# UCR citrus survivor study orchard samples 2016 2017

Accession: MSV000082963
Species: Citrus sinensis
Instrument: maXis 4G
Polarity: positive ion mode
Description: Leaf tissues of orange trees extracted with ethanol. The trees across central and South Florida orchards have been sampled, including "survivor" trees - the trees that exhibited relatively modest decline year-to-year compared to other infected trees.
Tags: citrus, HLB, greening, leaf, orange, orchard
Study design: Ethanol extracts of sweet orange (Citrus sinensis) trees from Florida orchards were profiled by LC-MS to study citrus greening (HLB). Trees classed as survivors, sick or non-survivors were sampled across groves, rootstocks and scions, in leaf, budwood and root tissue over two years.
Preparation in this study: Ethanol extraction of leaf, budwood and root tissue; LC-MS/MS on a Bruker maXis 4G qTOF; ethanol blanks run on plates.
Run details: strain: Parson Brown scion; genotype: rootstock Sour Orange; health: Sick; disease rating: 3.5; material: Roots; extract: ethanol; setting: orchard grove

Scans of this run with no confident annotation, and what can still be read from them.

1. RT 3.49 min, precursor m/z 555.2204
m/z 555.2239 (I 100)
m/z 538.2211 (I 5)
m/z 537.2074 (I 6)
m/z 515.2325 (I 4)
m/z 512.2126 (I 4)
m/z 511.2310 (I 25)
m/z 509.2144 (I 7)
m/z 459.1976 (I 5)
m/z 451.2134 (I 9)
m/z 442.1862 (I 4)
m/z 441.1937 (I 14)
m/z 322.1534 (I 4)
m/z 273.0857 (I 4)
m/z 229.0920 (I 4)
Best ion formula, uncertain: C28H36NaO10+. Confidence 0.59.
Annotated peaks: 229.0920 C7H17O8+; 441.1937 C25H29O7+; 459.1976 C23H32NaO8+ (loss of C5H4O2); 509.2144 C27H34NaO8+ (loss of CH2O2); 511.2310 C27H36NaO8+ (loss of CO2); 515.2325 C28H35O9+ (loss of HNaO); 537.2074 C28H34NaO9+ (loss of H2O); 555.2239 C28H36NaO10+ precursor

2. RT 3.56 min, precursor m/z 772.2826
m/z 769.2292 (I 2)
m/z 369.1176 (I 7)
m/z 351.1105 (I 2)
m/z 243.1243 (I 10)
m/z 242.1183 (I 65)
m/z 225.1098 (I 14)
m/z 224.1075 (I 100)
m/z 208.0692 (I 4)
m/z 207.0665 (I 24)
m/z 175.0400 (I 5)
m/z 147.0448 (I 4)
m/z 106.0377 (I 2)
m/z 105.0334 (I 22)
Best ion formula, uncertain: C38H46NO16+. Confidence 0.61.
Annotated peaks: 105.0334 C7H5O+; 175.0400 C10H7O3+; 207.0665 C11H11O4+; 224.1075 C15H14NO+; 242.1183 C15H16NO2+; 369.1176 C17H21O9+

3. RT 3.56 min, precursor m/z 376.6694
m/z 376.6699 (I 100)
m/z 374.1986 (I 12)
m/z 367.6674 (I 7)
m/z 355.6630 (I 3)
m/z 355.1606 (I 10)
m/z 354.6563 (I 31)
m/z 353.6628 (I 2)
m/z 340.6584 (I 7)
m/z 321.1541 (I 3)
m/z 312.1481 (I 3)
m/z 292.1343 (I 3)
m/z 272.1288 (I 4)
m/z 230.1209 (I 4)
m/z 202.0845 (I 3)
Likely inorganic or metal-containing ion. This scan alone may not settle the call. Confidence 0.61.

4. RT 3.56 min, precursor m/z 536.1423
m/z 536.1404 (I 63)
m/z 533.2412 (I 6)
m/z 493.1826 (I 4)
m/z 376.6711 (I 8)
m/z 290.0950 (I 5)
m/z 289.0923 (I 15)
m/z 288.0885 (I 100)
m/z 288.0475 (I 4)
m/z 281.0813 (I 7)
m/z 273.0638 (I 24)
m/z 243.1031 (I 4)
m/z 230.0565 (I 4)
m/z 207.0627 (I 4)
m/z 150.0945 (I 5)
Likely formula C24H25NO13 ([M+H]+, ion C24H26NO13+). This scan alone may not settle the call. Confidence 0.88.
Annotated peaks: 281.0813 C17H13O4+; 288.0885 C15H14NO5+; 536.1404 C24H26NO13+ precursor

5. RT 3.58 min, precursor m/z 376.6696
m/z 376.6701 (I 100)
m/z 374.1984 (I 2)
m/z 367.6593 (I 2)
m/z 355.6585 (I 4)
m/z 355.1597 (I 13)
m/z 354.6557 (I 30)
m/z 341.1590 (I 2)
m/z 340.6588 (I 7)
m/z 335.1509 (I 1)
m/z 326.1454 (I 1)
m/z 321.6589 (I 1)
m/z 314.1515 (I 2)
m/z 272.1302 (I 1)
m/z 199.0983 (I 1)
Likely inorganic or metal-containing ion. This scan alone may not settle the call. Confidence 0.67.

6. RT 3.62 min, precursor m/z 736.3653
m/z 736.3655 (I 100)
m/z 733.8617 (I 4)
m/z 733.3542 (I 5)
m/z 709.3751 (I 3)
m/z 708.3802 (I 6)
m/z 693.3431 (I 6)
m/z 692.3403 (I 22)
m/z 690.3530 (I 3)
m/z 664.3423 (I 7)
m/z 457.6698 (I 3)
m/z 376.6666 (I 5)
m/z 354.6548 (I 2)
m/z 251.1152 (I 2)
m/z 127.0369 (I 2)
The ion is C35H51N7NaO9+. This scan alone may not settle the call.

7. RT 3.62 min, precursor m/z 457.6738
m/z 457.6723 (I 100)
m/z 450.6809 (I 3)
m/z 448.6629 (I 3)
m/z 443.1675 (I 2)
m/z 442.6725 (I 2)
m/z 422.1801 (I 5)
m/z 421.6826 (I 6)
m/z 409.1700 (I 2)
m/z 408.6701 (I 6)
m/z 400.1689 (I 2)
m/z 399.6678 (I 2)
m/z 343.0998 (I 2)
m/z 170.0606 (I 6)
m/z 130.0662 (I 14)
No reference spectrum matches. No formula scored well. Low-mass fragments fit 130.0662 C9H8N+.

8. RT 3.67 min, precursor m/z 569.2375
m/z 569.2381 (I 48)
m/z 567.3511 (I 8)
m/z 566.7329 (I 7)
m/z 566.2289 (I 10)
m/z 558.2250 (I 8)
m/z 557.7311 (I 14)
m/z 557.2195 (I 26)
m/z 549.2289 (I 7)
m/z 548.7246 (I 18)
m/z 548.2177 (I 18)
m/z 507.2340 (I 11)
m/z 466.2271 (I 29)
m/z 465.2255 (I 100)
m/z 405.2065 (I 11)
Best ion formula, uncertain: C29H38NaO10+. This scan alone may not settle the call. Confidence 0.70.
Annotated peaks: 507.2340 C28H36NaO7+ (loss of CH2O3); 569.2381 C29H38NaO10+ precursor

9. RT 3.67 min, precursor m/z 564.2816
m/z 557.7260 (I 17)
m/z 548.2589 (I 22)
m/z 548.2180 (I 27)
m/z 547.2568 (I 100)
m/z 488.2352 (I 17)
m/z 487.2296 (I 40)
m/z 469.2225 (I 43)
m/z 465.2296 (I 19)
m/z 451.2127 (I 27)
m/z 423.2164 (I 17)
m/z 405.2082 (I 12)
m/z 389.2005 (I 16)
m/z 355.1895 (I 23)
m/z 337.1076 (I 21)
Best ion formula, uncertain: C29H42NO10+. Confidence 0.60.
Annotated peaks: 355.1895 C22H27O4+; 405.2082 C26H29O4+; 423.2164 C26H31O5+; 451.2127 C27H31O6+; 465.2296 C28H33O6+ (loss of CH9NO4); 469.2225 C27H33O7+ (loss of C2H9NO3); 487.2296 C27H35O8+ (loss of C2H7NO2); 547.2568 C29H39O10+ (loss of NH3)

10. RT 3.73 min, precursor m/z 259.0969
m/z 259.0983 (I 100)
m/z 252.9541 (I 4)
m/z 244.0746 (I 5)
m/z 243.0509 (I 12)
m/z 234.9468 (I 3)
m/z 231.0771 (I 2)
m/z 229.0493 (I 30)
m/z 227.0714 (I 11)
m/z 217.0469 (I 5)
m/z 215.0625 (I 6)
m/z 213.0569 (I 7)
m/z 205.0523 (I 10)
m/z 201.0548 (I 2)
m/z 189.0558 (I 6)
Likely formula C15H14O4 ([M+H]+, ion C15H15O4+). Confidence 0.80.
Annotated peaks: 189.0558 C11H9O3+ (loss of C4H6O); 201.0548 C12H9O3+ (loss of C3H6O); 213.0569 C13H9O3+ (loss of C2H6O); 227.0714 C14H11O3+ (loss of CH4O); 229.0493 C13H9O4+ (loss of C2H6); 259.0983 C15H15O4+ precursor
Candidates for C15H14O4 [M+H]+, with the chance of each: 0.07 5-Methoxyseselin, COc1cc2c(c3oc(=O)ccc13)C=CC(C)(C)O2; 0.05 Alloxanthoxyletin, COc1cc2oc(=O)ccc2c2c1C=CC(C)(C)O2; 0.05 Xanthoxyletin, COc1c2c(cc3oc(=O)ccc13)OC(C)(C)C=C2; 0.83 not listed

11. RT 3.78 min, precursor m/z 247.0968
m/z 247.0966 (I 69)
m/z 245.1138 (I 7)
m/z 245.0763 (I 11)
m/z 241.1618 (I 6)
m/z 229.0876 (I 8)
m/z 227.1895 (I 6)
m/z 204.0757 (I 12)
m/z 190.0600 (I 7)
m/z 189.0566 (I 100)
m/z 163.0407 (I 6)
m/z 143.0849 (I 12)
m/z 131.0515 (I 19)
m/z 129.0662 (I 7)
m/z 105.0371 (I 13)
Likely formula C14H14O4 ([M+H]+, ion C14H15O4+). Confidence 0.81.
Annotated peaks: 143.0849 C11H11+; 163.0407 C9H7O3+ (loss of C5H8O); 189.0566 C11H9O3+ (loss of C3H6O); 229.0876 C14H13O3+ (loss of H2O); 247.0966 C14H15O4+ precursor
Candidates for C14H14O4 [M+H]+, with the chance of each: 0.10 Diallyl phthalate, C=CCOC(=O)c1ccccc1C(=O)OCC=C; 0.07 7-methoxy-8-(3-oxobutyl)chromen-2-one, COc1ccc2ccc(=O)oc2c1CCC(C)=O; 0.83 not listed

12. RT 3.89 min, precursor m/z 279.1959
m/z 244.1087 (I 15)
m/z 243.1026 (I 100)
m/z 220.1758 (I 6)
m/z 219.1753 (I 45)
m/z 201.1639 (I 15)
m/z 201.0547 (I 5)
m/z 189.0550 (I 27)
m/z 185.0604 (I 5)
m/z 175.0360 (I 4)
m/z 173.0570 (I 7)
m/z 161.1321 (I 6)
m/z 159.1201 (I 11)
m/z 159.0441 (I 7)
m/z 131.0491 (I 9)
Best ion formula, uncertain: C17H27O3+. Much of the strong signal is not assigned to this ion.

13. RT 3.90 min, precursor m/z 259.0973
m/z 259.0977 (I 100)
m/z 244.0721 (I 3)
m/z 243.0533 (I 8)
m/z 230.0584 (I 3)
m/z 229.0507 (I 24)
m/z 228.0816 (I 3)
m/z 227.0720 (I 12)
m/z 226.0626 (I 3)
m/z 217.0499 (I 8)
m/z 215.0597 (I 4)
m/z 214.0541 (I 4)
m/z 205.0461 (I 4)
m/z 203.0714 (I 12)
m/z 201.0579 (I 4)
Likely formula C15H14O4 ([M+H]+, ion C15H15O4+). Confidence 0.85.
Annotated peaks: 203.0714 C12H11O3+ (loss of C3H4O); 217.0499 C12H9O4+ (loss of C3H6); 227.0720 C14H11O3+ (loss of CH4O); 229.0507 C13H9O4+ (loss of C2H6); 259.0977 C15H15O4+ precursor
Candidates for C15H14O4 [M+H]+, with the chance of each: 0.24 Xanthoxyletin, COc1c2c(cc3oc(=O)ccc13)OC(C)(C)C=C2; 0.07 5-Methoxyseselin, COc1cc2c(c3oc(=O)ccc13)C=CC(C)(C)O2; 0.69 not listed

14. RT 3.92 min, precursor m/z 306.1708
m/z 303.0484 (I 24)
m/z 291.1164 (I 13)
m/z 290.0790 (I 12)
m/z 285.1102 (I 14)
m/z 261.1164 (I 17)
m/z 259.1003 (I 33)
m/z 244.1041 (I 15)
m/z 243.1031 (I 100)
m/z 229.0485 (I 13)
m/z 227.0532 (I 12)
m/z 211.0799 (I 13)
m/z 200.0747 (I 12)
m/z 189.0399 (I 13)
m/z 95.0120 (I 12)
Best ion formula, uncertain: C17H24NO4+. Much of the strong signal is not assigned to this ion.

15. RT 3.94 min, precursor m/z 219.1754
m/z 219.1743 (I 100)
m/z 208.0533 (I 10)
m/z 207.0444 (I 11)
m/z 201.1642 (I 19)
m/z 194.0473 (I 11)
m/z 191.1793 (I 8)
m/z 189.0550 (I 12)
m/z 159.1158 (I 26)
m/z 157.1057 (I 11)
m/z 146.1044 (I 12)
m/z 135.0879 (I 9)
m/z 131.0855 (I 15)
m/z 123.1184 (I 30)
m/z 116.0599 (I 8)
Best ion formula, uncertain: C15H23O+.

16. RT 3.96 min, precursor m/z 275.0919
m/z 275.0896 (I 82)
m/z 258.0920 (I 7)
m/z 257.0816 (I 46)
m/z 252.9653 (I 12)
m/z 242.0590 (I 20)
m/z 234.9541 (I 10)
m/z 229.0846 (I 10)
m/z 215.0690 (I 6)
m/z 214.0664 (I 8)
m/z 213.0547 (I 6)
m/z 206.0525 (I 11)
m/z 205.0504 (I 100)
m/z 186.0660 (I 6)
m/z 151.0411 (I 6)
Likely formula C15H14O5 ([M+H]+, ion C15H15O5+). Confidence 0.81.
Annotated peaks: 205.0504 C11H9O4+ (loss of C4H6O); 213.0547 C13H9O3+ (loss of C2H6O2); 215.0690 C13H11O3+ (loss of C2H4O2); 229.0846 C14H13O3+ (loss of CH2O2); 257.0816 C15H13O4+ (loss of H2O); 275.0896 C15H15O5+ precursor

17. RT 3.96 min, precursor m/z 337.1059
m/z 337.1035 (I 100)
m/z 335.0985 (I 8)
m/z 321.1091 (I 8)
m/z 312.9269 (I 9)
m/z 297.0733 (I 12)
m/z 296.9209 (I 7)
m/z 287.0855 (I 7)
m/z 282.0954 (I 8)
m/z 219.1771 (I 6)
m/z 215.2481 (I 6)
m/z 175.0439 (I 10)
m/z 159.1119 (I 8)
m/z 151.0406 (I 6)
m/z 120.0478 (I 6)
Best ion formula, uncertain: C18H18NaO5+. Another ion of the same compound would help confirm this.

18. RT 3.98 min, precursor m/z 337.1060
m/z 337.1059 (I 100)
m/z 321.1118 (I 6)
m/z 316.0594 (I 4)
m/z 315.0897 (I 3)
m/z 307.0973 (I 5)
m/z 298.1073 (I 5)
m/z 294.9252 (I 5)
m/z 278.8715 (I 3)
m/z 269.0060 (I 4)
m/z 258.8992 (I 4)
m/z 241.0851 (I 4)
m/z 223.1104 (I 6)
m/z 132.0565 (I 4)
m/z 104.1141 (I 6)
Best ion formula, uncertain: C18H18NaO5+. Another ion of the same compound would help confirm this.

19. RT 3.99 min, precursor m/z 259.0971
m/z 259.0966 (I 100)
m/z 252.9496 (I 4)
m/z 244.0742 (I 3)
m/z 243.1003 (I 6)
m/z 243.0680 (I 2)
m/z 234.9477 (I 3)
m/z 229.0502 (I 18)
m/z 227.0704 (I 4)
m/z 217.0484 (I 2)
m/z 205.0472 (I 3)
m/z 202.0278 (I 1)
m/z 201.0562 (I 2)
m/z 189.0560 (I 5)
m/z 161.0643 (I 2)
Likely formula C15H14O4 ([M+H]+, ion C15H15O4+). Confidence 0.81.
Annotated peaks: 189.0560 C11H9O3+ (loss of C4H6O); 201.0562 C12H9O3+ (loss of C3H6O); 217.0484 C12H9O4+ (loss of C3H6); 227.0704 C14H11O3+ (loss of CH4O); 229.0502 C13H9O4+ (loss of C2H6); 259.0966 C15H15O4+ precursor
Candidates for C15H14O4 [M+H]+, with the chance of each: 0.04 4-methoxy-8,8-dimethylpyrano[2,3-f]chromen-2-one, COc1cc(=O)oc2c3c(ccc12)OC(C)(C)C=C3; 0.04 5-Methoxyseselin, COc1cc2c(c3oc(=O)ccc13)C=CC(C)(C)O2; 0.04 Xanthoxyletin, COc1c2c(cc3oc(=O)ccc13)OC(C)(C)C=C2; 0.03 Alloxanthoxyletin, COc1cc2oc(=O)ccc2c2c1C=CC(C)(C)O2; 0.85 not listed

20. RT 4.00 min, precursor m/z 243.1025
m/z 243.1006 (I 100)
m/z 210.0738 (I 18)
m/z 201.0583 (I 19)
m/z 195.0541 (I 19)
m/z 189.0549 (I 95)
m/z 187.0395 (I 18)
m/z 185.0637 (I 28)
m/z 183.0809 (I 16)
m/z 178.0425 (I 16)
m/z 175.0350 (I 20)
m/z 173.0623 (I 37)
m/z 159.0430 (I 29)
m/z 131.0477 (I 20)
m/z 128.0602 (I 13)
The ion is C15H15O3+.

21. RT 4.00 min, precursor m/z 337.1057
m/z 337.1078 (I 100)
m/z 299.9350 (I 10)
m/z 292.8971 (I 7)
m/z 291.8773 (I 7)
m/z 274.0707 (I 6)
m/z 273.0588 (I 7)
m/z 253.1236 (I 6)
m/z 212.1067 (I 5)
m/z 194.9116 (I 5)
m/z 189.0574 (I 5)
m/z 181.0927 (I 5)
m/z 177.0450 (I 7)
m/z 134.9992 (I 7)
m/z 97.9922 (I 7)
Best ion formula, uncertain: C18H18NaO5+. Another ion of the same compound would help confirm this.

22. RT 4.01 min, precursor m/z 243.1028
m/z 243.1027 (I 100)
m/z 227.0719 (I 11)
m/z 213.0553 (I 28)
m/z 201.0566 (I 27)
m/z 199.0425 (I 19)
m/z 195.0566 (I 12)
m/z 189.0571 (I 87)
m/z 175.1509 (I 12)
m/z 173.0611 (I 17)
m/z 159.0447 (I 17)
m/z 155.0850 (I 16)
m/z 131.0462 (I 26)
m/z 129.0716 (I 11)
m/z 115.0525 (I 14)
The ion is C15H15O3+.

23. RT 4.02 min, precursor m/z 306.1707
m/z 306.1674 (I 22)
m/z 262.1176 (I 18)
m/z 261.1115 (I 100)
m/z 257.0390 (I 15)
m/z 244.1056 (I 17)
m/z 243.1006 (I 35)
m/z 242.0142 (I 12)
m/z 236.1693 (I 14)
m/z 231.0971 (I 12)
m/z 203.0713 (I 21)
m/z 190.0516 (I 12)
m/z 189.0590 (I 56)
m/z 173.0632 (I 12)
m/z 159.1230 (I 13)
Best ion formula, uncertain: C17H24NO4+.

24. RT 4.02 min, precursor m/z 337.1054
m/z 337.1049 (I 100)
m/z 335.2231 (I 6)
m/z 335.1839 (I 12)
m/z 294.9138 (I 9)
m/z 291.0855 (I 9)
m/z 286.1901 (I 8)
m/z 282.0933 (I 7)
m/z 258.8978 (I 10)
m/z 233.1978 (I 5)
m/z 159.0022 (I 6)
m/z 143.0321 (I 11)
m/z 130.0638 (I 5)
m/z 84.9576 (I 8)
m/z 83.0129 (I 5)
Best ion formula, uncertain: C18H18NaO5+. Another ion of the same compound would help confirm this.

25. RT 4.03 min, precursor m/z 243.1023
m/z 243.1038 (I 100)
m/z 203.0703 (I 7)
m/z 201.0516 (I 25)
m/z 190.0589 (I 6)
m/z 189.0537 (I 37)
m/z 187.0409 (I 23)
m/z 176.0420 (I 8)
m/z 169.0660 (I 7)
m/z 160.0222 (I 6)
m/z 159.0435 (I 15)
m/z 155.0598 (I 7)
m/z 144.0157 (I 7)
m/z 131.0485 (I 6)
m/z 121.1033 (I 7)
The ion is C15H15O3+.

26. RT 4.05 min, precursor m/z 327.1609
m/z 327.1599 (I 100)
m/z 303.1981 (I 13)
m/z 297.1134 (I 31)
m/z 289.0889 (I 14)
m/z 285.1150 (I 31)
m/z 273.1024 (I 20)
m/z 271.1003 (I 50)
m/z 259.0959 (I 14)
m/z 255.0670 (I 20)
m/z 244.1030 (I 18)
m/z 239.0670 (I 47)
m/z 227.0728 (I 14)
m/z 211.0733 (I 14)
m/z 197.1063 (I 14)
The ion is C20H23O4+. This scan alone may not settle the call.

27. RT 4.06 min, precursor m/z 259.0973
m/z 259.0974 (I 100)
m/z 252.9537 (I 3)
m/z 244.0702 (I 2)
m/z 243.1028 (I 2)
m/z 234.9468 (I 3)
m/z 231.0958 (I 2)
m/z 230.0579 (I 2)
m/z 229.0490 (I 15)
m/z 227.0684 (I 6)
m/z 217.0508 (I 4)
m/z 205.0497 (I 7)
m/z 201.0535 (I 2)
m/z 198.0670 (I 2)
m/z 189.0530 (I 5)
[M+H]+ of C15H14O4; a weak lead is Xanthoxyletin, COc1c2c(cc3oc(=O)ccc13)OC(C)(C)C=C2 or something close to it. This scan alone may not settle the call. Confidence 0.54.
Annotated peaks: 201.0535 C12H9O3+ (loss of C3H6O); 205.0497 C11H9O4+ (loss of C4H6); 217.0508 C12H9O4+ (loss of C3H6); 229.0490 C13H9O4+ (loss of C2H6); 259.0974 C15H15O4+ precursor
Candidates for C15H14O4 [M+H]+, with the chance of each: 0.12 4-methoxy-8,8-dimethylpyrano[2,3-f]chromen-2-one, COc1cc(=O)oc2c3c(ccc12)OC(C)(C)C=C3; 0.08 Alloxanthoxyletin, COc1cc2oc(=O)ccc2c2c1C=CC(C)(C)O2; 0.07 Xanthoxyletin, COc1c2c(cc3oc(=O)ccc13)OC(C)(C)C=C2; 0.05 5-Methoxyseselin, COc1cc2c(c3oc(=O)ccc13)C=CC(C)(C)O2; 0.03 5-methoxy-2,2-dimethylpyrano[3,2-h]chromen-9-one, COc1cc2ccc(=O)oc2c2c1C=CC(C)(C)O2; 0.65 not listed

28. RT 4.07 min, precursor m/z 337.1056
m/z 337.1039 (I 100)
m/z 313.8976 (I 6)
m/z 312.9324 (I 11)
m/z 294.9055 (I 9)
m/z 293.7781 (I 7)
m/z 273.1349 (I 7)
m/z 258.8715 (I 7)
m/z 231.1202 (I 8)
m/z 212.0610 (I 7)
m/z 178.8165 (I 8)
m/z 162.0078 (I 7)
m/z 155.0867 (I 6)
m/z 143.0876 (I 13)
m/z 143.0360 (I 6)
The ion is C18H18NaO5+. Another ion of the same compound would help confirm this.

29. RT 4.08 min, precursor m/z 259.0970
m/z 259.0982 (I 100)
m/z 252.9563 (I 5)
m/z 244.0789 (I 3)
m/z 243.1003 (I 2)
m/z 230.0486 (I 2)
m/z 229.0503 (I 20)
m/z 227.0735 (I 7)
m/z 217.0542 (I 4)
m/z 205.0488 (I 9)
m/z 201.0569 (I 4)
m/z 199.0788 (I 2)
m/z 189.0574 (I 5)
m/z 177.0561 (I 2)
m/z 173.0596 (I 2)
Likely formula C15H14O4 ([M+H]+, ion C15H15O4+). Confidence 0.87.
Annotated peaks: 173.0596 C11H9O2+ (loss of C4H6O2); 177.0561 C10H9O3+ (loss of C5H6O); 201.0569 C12H9O3+ (loss of C3H6O); 205.0488 C11H9O4+ (loss of C4H6); 229.0503 C13H9O4+ (loss of C2H6); 259.0982 C15H15O4+ precursor
Candidates for C15H14O4 [M+H]+, with the chance of each: 0.24 Xanthoxyletin, COc1c2c(cc3oc(=O)ccc13)OC(C)(C)C=C2; 0.07 5-Methoxyseselin, COc1cc2c(c3oc(=O)ccc13)C=CC(C)(C)O2; 0.69 not listed
